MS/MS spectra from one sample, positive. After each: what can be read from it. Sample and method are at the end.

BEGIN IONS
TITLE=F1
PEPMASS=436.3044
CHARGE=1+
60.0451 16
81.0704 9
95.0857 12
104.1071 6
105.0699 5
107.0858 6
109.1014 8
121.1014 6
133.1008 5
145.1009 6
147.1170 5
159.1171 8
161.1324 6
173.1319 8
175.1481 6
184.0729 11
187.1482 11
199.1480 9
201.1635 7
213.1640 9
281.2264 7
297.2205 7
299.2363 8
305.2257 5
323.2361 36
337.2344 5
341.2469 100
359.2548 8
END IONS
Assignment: Best ion formula, uncertain: C25H42NO5+. Elutes at 13.5 min.
Fragment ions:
m/z 60.0451 C2H6NO+
m/z 81.0704 C6H9+
m/z 95.0857 C7H11+
m/z 104.1071 C5H14NO+
m/z 105.0699 C8H9+
m/z 107.0858 C8H11+
m/z 109.1014 C8H13+
m/z 121.1014 C9H13+
m/z 133.1008 C10H13+
m/z 145.1009 C11H13+
m/z 147.1170 C11H15+
m/z 159.1171 C12H15+
m/z 161.1324 C12H17+
m/z 173.1319 C13H17+
m/z 175.1481 C13H19+
m/z 184.0729 C9H12O4+•
m/z 187.1482 C14H19+
m/z 199.1480 C15H19+
m/z 201.1635 C15H21+
m/z 213.1640 C16H21+
m/z 299.2363 C21H31O+
m/z 305.2257 C23H29+
m/z 323.2361 C23H31O+
m/z 341.2469 C23H33O2+

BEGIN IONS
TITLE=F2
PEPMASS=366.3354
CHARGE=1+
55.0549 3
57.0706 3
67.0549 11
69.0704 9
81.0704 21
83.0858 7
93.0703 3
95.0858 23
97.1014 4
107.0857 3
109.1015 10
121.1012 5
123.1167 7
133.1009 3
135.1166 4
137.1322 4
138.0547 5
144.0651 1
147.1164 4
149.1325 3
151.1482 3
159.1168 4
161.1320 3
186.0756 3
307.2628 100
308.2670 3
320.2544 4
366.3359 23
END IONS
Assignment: Tentatively the lipid FA 18:2 ester of choline (C23H44NO2, [M]+). Elutes at 13.5 min.
Fragment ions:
m/z 67.0549 C5H7+
m/z 69.0704 C5H9+
m/z 81.0704 C6H9+
m/z 83.0858 C6H11+
m/z 95.0858 C7H11+
m/z 109.1015 C8H13+
m/z 121.1012 C9H13+
m/z 123.1167 C9H15+
m/z 135.1166 C10H15+
m/z 147.1164 C11H15+
m/z 307.2628 C20H35O2+
m/z 366.3359 precursor

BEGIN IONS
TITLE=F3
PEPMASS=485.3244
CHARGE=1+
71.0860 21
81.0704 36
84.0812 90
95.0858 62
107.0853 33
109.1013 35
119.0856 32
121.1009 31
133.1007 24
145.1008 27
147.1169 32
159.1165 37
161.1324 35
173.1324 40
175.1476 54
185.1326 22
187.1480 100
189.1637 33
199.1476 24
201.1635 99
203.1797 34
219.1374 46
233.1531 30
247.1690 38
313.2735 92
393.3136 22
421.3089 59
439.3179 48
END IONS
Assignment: Losses from the precursor: CH2O2 + H2O to 421.3089. Small ions: 173.1324 C13H17+, 161.1324 C12H17+, 159.1165 C12H15+, 147.1169 C11H15+, 145.1008 C11H13+, 133.1007 C10H13+, 121.1009 C9H13+, 119.0856 C9H11+, 109.1013 C8H13+, 107.0853 C8H11+, 95.0858 C7H11+, 84.0812 C5H10N+. Elutes at 13.5 min.

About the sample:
Organism: Mus musculus
Study design: Study of the effect of hyperoside (hyperin) on lipid metabolism in high-fat diet fed mice, using a multi-omics strategy including metabolomics, transcriptomics and gut flora analysis.
Treatment: high-fat diet
Title: The effect of Hyperoside in High-fat Fed mus on Metabolism
